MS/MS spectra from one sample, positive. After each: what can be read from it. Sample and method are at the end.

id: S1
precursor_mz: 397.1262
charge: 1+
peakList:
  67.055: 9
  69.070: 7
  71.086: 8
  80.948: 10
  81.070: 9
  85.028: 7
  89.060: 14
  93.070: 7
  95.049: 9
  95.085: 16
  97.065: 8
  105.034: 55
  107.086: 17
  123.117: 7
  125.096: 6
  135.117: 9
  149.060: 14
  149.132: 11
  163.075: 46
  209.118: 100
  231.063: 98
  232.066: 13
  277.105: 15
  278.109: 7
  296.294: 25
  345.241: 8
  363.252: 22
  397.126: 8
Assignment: Best ion formula, uncertain: C20H22NaO7+. A better scan would help confirm this. (p = 0.79). RT = 5.2 min.
Peaks: 397.126 C20H22NaO7+ precursor; 277.105 C13H18NaO5+; 231.063 C11H12NaO4+; 209.118 C12H17O3+; 163.075 C10H11O2+; 149.132 C11H17+; 149.060 C9H9O2+; 135.117 C10H15+; 125.096 C8H13O+; 123.117 C9H15+; 107.086 C8H11+; 105.034 C7H5O+; 97.065 C6H9O+; 95.085 C7H11+; 95.049 C6H7O+; 93.070 C7H9+; 89.060 C4H9O2+; 85.028 C4H5O2+; 81.070 C6H9+; 71.086 C5H11+; 69.070 C5H9+; 67.055 C5H7+

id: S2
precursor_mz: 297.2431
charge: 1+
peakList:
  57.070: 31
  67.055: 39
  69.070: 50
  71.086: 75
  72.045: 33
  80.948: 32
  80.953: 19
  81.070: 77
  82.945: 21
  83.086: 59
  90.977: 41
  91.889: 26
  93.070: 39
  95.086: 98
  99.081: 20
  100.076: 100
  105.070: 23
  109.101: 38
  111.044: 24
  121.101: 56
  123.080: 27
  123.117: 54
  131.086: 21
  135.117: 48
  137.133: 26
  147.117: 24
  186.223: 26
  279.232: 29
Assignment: The ion is C18H33O3+. (p = 0.98). RT = 5.2 min.
Peaks: 279.232 C18H31O2+; 147.117 C11H15+; 137.133 C10H17+; 135.117 C10H15+; 131.086 C10H11+; 123.117 C9H15+; 123.080 C8H11O+; 121.101 C9H13+; 111.044 C6H7O2+; 109.101 C8H13+; 105.070 C8H9+; 99.081 C6H11O+; 95.086 C7H11+; 93.070 C7H9+; 83.086 C6H11+; 81.070 C6H9+; 71.086 C5H11+; 69.070 C5H9+; 67.055 C5H7+; 57.070 C4H9+

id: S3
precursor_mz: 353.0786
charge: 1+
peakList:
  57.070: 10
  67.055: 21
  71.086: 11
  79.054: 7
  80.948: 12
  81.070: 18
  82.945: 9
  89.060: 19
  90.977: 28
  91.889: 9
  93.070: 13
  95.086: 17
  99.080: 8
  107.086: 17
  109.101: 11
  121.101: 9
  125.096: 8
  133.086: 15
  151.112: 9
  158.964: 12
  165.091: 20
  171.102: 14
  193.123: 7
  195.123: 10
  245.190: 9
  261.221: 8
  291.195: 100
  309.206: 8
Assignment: Best ion formula, uncertain: C18H18KO5+. This ion alone may not settle the call. (p = 0.87). RT = 5.4 min.
Peaks: 165.091 C10H13O2+; 151.112 C10H15O+; 125.096 C8H13O+; 121.101 C9H13+; 109.101 C8H13+; 107.086 C8H11+; 99.080 C6H11O+; 95.086 C7H11+; 93.070 C7H9+; 81.070 C6H9+; 79.054 C6H7+; 71.086 C5H11+; 67.055 C5H7+; 57.070 C4H9+

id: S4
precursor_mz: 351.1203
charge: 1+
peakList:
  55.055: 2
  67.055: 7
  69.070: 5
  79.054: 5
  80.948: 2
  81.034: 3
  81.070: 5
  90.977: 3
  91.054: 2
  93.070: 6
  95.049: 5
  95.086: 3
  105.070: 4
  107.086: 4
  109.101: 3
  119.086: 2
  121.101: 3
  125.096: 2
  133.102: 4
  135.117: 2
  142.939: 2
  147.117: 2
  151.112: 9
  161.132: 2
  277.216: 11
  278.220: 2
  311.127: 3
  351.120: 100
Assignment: The ion is C19H20NaO5+. This ion alone may not settle the call. (p = 0.96). RT = 5.3 min.
Peaks: 351.120 C19H20NaO5+ precursor; 161.132 C12H17+; 151.112 C10H15O+; 147.117 C11H15+; 135.117 C10H15+; 133.102 C10H13+; 125.096 C8H13O+; 121.101 C9H13+; 119.086 C9H11+; 109.101 C8H13+; 107.086 C8H11+; 105.070 C8H9+; 95.086 C7H11+; 95.049 C6H7O+; 93.070 C7H9+; 91.054 C7H7+; 81.070 C6H9+; 81.034 C5H5O+; 79.054 C6H7+; 69.070 C5H9+; 67.055 C5H7+; 55.055 C4H7+

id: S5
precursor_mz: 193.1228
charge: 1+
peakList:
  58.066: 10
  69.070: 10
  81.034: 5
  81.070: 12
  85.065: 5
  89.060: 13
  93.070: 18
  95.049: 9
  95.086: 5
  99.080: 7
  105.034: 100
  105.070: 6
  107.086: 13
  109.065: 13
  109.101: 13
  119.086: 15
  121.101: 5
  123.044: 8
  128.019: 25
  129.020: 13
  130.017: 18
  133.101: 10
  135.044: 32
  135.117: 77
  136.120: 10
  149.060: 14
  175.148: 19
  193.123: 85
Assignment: Likely formula C12H16O2 ([M+H]+, ion C12H17O2+). (p = 0.81). RT = 5.3 min.
Peaks: 193.123 C12H17O2+ precursor; 149.060 C9H9O2+; 135.117 C10H15+; 135.044 C8H7O2+; 133.101 C10H13+; 123.044 C7H7O2+; 121.101 C9H13+; 119.086 C9H11+; 109.101 C8H13+; 109.065 C7H9O+; 107.086 C8H11+; 105.070 C8H9+; 105.034 C7H5O+; 99.080 C6H11O+; 95.086 C7H11+; 95.049 C6H7O+; 93.070 C7H9+; 85.065 C5H9O+; 81.070 C6H9+; 81.034 C5H5O+; 69.070 C5H9+

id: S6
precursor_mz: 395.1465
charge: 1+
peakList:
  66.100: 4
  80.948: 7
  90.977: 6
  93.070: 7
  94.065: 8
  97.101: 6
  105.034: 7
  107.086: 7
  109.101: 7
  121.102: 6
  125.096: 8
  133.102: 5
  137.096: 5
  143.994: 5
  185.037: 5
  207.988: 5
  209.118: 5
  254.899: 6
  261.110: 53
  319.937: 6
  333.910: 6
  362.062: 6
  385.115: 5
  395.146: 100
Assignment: Best ion formula, uncertain: C21H24NaO6+. (p = 0.79). RT = 4.9 min.
Peaks: 395.146 C21H24NaO6+ precursor; 261.110 C13H18NaO4+; 209.118 C12H17O3+; 137.096 C9H13O+; 133.102 C10H13+; 125.096 C8H13O+; 121.102 C9H13+; 109.101 C8H13+; 107.086 C8H11+; 105.034 C7H5O+; 97.101 C7H13+; 93.070 C7H9+

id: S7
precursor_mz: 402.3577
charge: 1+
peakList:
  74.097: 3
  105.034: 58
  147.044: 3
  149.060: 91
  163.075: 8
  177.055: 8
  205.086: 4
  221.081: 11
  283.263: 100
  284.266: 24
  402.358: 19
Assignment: Tentatively 2-hexadecanoyloxyethyl-bis(2-hydroxyethyl)-methylazanium, CCCCCCCCCCCCCCCC(=O)OCC[N+](C)(CCO)CCO or a related isomer (C23H48NO4, [M]+). A better scan would help confirm this. (p = 0.64). RT = 5.3 min.
Structure candidates, most likely first: 2-hexadecanoyloxyethyl-bis(2-hydroxyethyl)-methylazanium, CCCCCCCCCCCCCCCC(=O)OCC[N+](C)(CCO)CCO as [M]+, p=0.64; 2-[2-[2-(methylamino)ethoxy]ethoxy]ethyl hexadecanoate, CCCCCCCCCCCCCCCC(=O)OCCOCCOCCNC as [M+H]+, p=0.03; something else, p=0.33
Peaks: 402.358 C23H48NO4+ precursor; 283.263 C18H35O2+; 105.034 C7H5O+

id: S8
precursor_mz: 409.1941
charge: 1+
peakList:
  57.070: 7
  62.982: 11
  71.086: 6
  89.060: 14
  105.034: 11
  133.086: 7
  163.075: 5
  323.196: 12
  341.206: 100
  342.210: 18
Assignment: Small ions: 133.086 C6H13O3+, 89.060 C4H9O2+, 71.086 C5H11+, 57.070 C4H9+. RT = 5.4 min

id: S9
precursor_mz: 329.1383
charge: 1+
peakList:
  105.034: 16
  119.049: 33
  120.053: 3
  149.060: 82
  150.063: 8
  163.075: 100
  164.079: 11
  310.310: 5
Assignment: Tentatively 2-(2-benzoyloxyethoxy)ethyl 4-methylbenzoate, Cc1ccc(C(=O)OCCOCCOC(=O)c2ccccc2)cc1 (C19H20O5, [M+H]+). Likely class: Benzene and substituted derivatives. (p = 0.62). RT = 5.3 min.
Structure candidates for C19H20O5 [M+H]+, most likely first: 2-(2-benzoyloxyethoxy)ethyl 4-methylbenzoate, Cc1ccc(C(=O)OCCOCCOC(=O)c2ccccc2)cc1, p=0.62; something else, p=0.38
Peaks: 163.075 C10H11O2+; 149.060 C9H9O2+; 119.049 C8H7O+; 105.034 C7H5O+

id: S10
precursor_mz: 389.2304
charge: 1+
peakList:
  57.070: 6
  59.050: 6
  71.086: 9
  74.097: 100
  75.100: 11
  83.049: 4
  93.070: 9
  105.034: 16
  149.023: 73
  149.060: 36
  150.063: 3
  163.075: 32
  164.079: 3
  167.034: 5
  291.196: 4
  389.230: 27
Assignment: Small ions: 93.070 C7H9+, 74.097 C4H12N+, 71.086 C5H11+, 59.050 C3H7O+, 57.070 C4H9+. RT = 5.0 min

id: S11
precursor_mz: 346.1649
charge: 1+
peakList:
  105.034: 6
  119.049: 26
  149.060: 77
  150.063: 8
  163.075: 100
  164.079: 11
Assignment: Tentatively 2-(2-benzoyloxyethoxy)ethyl 4-methylbenzoate, Cc1ccc(C(=O)OCCOCCOC(=O)c2ccccc2)cc1 or a related isomer (C19H20O5, [M+NH4]+). (p = 0.51). RT = 5.3 min.
Structure candidates for C19H20O5 [M+NH4]+, most likely first: 2-(2-benzoyloxyethoxy)ethyl 4-methylbenzoate, Cc1ccc(C(=O)OCCOCCOC(=O)c2ccccc2)cc1, p=0.39; Cc1cccc(C(=O)OCCOCCOC(=O)c2ccccc2)c1 (in silico), p=0.04; something else, p=0.57
Peaks: 163.075 C10H11O2+; 149.060 C9H9O2+; 119.049 C8H7O+; 105.034 C7H5O+

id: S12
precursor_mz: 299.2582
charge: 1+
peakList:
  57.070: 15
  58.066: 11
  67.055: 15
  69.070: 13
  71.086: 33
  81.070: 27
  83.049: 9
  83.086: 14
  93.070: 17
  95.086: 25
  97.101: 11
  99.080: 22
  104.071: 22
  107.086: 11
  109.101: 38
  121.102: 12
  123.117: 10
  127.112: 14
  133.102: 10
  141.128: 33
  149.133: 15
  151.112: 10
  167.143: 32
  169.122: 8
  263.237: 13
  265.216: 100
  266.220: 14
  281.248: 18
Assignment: A weak lead: FA 18:1;O, C18H34O3, [M+H]+. (p = 0.68). RT = 5.1 min.
Peaks: 281.248 C18H33O2+; 265.216 C17H29O2+; 263.237 C18H31O+; 169.122 C10H17O2+; 167.143 C11H19O+; 151.112 C10H15O+; 149.133 C11H17+; 141.128 C9H17O+; 133.102 C10H13+; 127.112 C8H15O+; 123.117 C9H15+; 121.102 C9H13+; 109.101 C8H13+; 107.086 C8H11+; 99.080 C6H11O+; 97.101 C7H13+; 95.086 C7H11+; 93.070 C7H9+; 83.086 C6H11+; 83.049 C5H7O+; 81.070 C6H9+; 71.086 C5H11+; 69.070 C5H9+; 67.055 C5H7+; 57.070 C4H9+

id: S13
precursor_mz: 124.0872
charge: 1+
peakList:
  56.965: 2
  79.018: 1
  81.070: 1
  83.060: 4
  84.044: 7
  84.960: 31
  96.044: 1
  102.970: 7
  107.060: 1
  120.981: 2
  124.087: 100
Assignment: Best ion formula, uncertain: C6H10N3+. The call may need more than this one scan. RT = 5.4 min

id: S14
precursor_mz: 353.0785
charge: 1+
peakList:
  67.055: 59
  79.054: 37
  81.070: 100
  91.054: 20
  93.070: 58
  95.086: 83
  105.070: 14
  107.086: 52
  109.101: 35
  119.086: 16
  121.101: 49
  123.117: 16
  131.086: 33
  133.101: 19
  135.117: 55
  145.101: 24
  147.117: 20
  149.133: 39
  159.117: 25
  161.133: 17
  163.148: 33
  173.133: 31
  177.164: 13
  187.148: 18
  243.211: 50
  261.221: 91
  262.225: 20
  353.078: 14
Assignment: Likely Diethylene glycol dibenzoate, O=C(OCCOCCOC(=O)c1ccccc1)c1ccccc1 (C18H18O5, [M+K]+). This ion alone may not settle the call. (p = 0.72). RT = 5.0 min.
Peaks: 353.078 C18H18KO5+ precursor; 159.117 C12H15+; 147.117 C11H15+; 145.101 C11H13+; 135.117 C10H15+; 133.101 C10H13+; 131.086 C10H11+; 121.101 C9H13+; 119.086 C9H11+; 109.101 C8H13+; 107.086 C8H11+; 105.070 C8H9+; 95.086 C7H11+; 93.070 C7H9+; 91.054 C7H7+; 81.070 C6H9+; 79.054 C6H7+; 67.055 C5H7+

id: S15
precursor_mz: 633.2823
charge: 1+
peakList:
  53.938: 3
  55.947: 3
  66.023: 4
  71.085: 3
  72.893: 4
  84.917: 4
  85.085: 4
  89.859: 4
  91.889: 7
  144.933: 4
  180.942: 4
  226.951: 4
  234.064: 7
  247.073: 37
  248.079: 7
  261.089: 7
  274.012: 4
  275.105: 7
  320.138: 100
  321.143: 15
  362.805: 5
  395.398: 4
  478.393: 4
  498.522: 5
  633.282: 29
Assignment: Likely formula C38H42O7 ([M+Na]+, ion C38H42NaO7+). This ion alone may not settle the call. (p = 0.89). RT = 5.2 min.
Peaks: 633.282 C38H42NaO7+ precursor; 320.138 C19H21NaO3+•; 275.105 C17H16NaO2+; 261.089 C16H14NaO2+; 247.073 C15H12NaO2+

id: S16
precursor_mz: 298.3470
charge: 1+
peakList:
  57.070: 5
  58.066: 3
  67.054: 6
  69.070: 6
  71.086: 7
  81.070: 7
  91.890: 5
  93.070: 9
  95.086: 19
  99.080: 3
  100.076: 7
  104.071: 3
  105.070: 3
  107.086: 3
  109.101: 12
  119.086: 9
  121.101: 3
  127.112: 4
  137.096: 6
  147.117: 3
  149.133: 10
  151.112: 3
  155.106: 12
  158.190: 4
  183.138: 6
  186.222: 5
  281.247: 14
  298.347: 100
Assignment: Small ions: 158.190 C10H24N+, 95.086 C7H11+, 93.070 C7H9+, 81.070 C6H9+, 71.086 C5H11+, 69.070 C5H9+, 67.054 C5H7+, 58.066 C3H8N+, 57.070 C4H9+. RT = 5.2 min

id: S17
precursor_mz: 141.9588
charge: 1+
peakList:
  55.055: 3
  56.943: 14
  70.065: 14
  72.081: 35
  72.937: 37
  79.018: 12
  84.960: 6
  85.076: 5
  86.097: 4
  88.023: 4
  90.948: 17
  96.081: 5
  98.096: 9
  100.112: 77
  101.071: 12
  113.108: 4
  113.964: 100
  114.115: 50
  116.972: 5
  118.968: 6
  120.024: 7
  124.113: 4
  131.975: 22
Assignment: Losses from the precursor: CO to 113.964. RT = 4.9 min

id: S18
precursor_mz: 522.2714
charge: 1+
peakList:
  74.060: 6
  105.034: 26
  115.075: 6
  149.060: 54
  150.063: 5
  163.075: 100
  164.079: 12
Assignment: Small ions: 115.075 C6H11O2+, 74.060 C3H8NO+. RT = 5.2 min

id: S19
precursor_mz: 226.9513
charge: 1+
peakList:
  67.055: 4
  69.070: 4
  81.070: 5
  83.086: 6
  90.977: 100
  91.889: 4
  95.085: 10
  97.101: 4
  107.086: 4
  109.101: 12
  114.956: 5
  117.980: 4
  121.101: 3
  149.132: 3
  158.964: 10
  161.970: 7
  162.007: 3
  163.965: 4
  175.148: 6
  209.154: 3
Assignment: Reads as salt cluster ion (C3H3O6Na4+). (p = 0.97). RT = 5.2 min

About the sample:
Organism or sample type: Homo sapiens
MS platform: Q Exactive
Study design: Pilot test of skin swab samples from people analysed by untargeted LC-MS/MS.
Preparation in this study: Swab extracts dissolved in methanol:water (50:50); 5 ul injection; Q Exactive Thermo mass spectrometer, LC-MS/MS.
Method: Q Exactive, LC-MS/MS
Material: skin swab
Extract: methanol:water (50:50)
Study: CMI Loreal pilot swab samples test
Keywords: skin
